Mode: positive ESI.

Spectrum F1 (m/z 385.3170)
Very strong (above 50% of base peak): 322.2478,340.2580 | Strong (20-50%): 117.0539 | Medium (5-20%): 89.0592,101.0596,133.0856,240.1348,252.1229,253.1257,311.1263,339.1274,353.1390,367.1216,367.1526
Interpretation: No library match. No confident formula. Mass differences fit C2H7N to 340.2580. Fragments with one fitting formula: 133.0856 C6H13O3+, 117.0539 C5H9O3+, 101.0596 C5H9O2+, 89.0592 C4H9O2+. Elutes at 201 s.

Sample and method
Source given for the study: environmental samples
Acquired on: LTQ Orbitrap Elite
Material: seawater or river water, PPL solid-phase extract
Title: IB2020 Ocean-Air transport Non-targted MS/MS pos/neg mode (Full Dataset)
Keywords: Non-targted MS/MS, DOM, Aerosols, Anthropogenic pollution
